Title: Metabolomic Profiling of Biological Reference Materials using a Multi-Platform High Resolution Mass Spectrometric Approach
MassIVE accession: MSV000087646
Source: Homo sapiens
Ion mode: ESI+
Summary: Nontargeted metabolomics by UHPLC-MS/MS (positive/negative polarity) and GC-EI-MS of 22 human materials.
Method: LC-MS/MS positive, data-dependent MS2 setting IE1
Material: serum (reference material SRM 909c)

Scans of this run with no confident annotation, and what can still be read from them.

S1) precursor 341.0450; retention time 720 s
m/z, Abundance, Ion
61.025, 0.03, 
62.956, 0.03, 
128.026, 0.52, C6H7ClN+
137.081, 0.04, 
140.026, 0.34, C7H7ClN+
158.037, 0.73, C7H9ClNO+
184.074, 0.06, 
197.143, 0.04, 
207.965, 0.03, 
281.024, 0.17, C13H11Cl2N2O+ (loss of C2H4O2)
311.034, 0.52, C14H13Cl2N2O2+ (loss of CH2O)
341.046, 1.00, C15H15Cl2N2O3+ precursor
-> Tentative composition C15H15Cl2N2O3+. (p = 0.51)

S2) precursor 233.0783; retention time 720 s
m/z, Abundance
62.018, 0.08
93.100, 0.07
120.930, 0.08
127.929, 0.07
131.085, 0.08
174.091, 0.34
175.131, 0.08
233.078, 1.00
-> Tentative composition C11H14NaO4+. This scan alone may not settle the call.

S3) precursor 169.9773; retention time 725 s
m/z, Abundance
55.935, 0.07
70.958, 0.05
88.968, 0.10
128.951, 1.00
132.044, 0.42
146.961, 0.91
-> Likely inorganic or metal-containing ion. (p = 0.80)

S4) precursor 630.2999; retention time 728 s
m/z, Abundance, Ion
86.096, 0.17, C5H12N+
104.107, 0.06, C5H14NO+
184.074, 0.10, 
391.211, 0.05, C22H31O6+
447.235, 1.00, 
571.228, 0.88, C25H41NaO11P+ (loss of C3H9N)
630.300, 0.23, C28H50NNaO11P+ precursor
-> Likely formula C28H50NO11P ([M+Na]+, ion C28H50NNaO11P+). (p = 0.83).
Ranked candidates for C28H50NO11P [M+Na]+: 2-(prostaglandin G2)-glycero-3-phosphocholine, CCCCCC(C=CC1C2CC(OO2)C1CC=CCCCC(=O)OC(CO)COP(=O)([O-])OCC[N+](C)(C)C)OO 0.09; CCCCCC(O)C=CC1C(O)CC(O)C1CC=CCC(=O)OC(COC(C)=O)COP(=O)([O-])OCC[N+](C)(C)C 0.03; not listed 0.88

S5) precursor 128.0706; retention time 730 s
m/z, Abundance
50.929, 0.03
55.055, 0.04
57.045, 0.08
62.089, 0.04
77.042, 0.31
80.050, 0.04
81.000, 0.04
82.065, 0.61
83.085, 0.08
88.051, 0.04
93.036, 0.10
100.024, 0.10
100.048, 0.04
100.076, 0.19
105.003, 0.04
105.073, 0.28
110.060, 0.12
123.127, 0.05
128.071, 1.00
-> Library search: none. No formula scored well. Mass differences fit H2O to 110.060, CO to 100.076, CH2O2 to 82.065. Small ions: 110.060 C6H8NO+, 100.076 C5H10NO+, 82.065 C5H8N+, 80.050 C5H6N+, 57.045 C2H5N2+, 55.055 C4H7+.

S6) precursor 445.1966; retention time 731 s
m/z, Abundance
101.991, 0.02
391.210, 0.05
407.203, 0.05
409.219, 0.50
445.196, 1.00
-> Likely cobalt adduct ion: CoC17H37N3O5Na+. (p = 0.50)

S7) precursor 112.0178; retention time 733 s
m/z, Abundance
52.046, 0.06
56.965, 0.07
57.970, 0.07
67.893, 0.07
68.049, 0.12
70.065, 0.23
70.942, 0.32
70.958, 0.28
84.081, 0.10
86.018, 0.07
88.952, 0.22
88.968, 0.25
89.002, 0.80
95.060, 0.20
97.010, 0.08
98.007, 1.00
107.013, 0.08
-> Likely inorganic or metal-containing ion. This scan alone may not settle the call. (p = 0.78)

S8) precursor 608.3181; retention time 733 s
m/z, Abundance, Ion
86.096, 0.10, C5H12N+
104.107, 0.71, C5H14NO+
184.073, 1.00, C5H15NO4P+
240.099, 0.05, C8H19NO5P+
590.307, 0.04, C28H49NO10P+ (loss of H2O)
608.319, 0.39, C28H51NO11P+ precursor
-> Likely formula C28H50NO11P ([M+H]+, ion C28H51NO11P+). Another ion of the same compound would help confirm this. (p = 0.78)

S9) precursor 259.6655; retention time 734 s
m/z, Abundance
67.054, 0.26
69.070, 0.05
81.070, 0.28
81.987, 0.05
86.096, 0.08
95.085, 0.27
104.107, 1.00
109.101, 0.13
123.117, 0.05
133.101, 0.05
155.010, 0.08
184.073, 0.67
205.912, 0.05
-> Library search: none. No formula scored well.

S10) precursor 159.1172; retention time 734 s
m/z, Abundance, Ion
55.055, 0.05, C4H7+
55.935, 0.07, 
76.933, 0.04, 
91.054, 0.07, C7H7+ (loss of C5H8)
117.070, 0.76, C9H9+ (loss of C3H6)
117.960, 0.18, 
128.950, 0.07, 
131.086, 0.15, C10H11+ (loss of C2H4)
131.118, 0.18, 
135.945, 0.05, 
135.970, 0.08, 
144.094, 0.03, 
146.962, 0.06, 
159.117, 1.00, C12H15+ precursor
-> Tentative composition C12H15+. (p = 0.68)

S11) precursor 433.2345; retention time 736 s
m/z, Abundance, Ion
57.070, 0.08, C4H9+
67.054, 0.11, C5H7+
71.086, 0.25, C5H11+
81.070, 0.20, C6H9+
85.101, 0.20, C6H13+
95.086, 0.16, C7H11+
98.984, 0.30, H4O4P+
99.081, 0.08, C6H11O+
107.086, 0.10, C8H11+
109.102, 0.14, C8H13+
121.101, 0.13, C9H13+
123.117, 0.10, C9H15+
135.117, 0.16, C10H15+
149.024, 0.19, C8H5O3+
149.133, 0.10, C11H17+
155.010, 0.34, C3H8O5P+
163.148, 0.26, C12H19+
173.021, 0.20, C3H10O6P+
173.133, 0.10, C13H17+
187.148, 0.07, C14H19+
233.226, 0.08, C17H29+
243.210, 0.34, C18H27+
261.221, 1.00, C18H29O+
279.232, 0.18, C18H31O2+
317.249, 0.10, 
335.257, 0.52, C21H35O3+ (loss of H3PO4)
415.227, 0.11, 
433.229, 0.09, 
-> Likely formula C21H37O7P ([M+H]+, ion C21H38O7P+). Likely class: Glycerophospholipids. (p = 0.88)

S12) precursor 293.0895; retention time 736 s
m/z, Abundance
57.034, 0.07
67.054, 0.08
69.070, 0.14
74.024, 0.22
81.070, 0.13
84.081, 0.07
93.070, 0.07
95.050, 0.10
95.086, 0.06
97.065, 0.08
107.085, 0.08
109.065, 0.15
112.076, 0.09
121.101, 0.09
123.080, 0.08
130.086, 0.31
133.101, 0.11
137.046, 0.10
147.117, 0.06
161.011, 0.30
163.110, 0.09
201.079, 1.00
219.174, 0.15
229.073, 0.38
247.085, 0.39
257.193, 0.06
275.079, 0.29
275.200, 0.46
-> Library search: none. No formula scored well. Mass differences fit H2O to 275.079, CH2O2 to 247.085, CH2O2 + H2O to 229.073. Small ions: 137.046 C5H5N4O+, 130.086 C6H12NO2+, 123.080 C8H11O+, 112.076 C6H10NO+, 109.065 C7H9O+, 107.085 C8H11+, 97.065 C6H9O+, 95.086 C7H11+, 95.050 C6H7O+, 93.070 C7H9+, 84.081 C5H10N+, 81.070 C6H9+, 74.024 C2H4NO2+, 69.070 C5H9+, 67.054 C5H7+, 57.034 C3H5O+.

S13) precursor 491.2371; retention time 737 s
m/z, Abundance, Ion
120.966, 0.08, 
176.993, 0.04, 
195.003, 0.10, 
335.258, 0.09, 
357.239, 0.07, 
375.250, 0.26, 
393.260, 0.08, 
437.206, 0.09, C25H29N2O5+ (loss of 3 H2O)
455.216, 1.00, C25H31N2O6+ (loss of 2 H2O)
473.227, 0.56, C25H33N2O7+ (loss of H2O)
491.236, 0.08, C25H35N2O8+ precursor
-> Tentative composition C25H35N2O8+. (p = 0.51)

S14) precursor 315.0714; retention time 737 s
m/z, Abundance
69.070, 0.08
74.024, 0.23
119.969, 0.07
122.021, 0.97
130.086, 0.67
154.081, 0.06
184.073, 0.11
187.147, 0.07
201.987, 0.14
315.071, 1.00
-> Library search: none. Formula candidates: C10H17N2NaO6P+ 0.31. Small ions: 74.024 C2H4NO2+, 69.070 C5H9+.

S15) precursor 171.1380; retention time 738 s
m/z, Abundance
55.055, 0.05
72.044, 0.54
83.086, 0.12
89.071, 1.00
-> Likely formula C10H18O2 ([M+H]+, ion C10H19O2+).

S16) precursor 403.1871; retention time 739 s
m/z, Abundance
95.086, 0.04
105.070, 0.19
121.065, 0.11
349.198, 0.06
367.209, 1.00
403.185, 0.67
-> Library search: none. No formula scored well. Small ions: 121.065 C8H9O+, 105.070 C8H9+.

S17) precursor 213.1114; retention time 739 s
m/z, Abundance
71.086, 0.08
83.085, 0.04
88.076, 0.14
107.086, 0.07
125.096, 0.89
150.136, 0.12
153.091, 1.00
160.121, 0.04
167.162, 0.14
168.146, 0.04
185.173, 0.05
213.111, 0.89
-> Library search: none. No formula scored well. Mass differences fit C2H4O2 to 153.091. Small ions: 125.096 C8H13O+, 107.086 C8H11+, 88.076 C4H10NO+, 71.086 C5H11+.

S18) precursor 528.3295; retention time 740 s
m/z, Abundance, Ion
86.096, 0.05, C5H12N+
104.107, 0.62, C5H14NO+
184.073, 1.00, C5H15NO4P+
277.216, 0.06, C18H29O2+
369.264, 0.06, C21H37O5+
387.273, 0.11, C21H39O6+
510.320, 0.09, C24H49NO8P+ (loss of H2O)
528.331, 0.41, C24H51NO9P+ precursor
-> A weak lead: LPC 16:0;O2, C24H50NO9P, [M+H]+. (p = 0.85)

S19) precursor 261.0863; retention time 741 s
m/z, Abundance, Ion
81.070, 0.07, C6H9+
90.088, 0.07, 
93.069, 0.07, C7H9+
135.116, 0.07, C10H15+
141.052, 0.33, C5H10NaO3+
203.128, 0.08, C10H19O4+ (loss of ClNa)
225.110, 0.64, C10H18NaO4+ (loss of HCl)
261.087, 1.00, C10H19ClNaO4+ precursor
-> Tentative composition C10H19ClNaO4+. (p = 0.70)
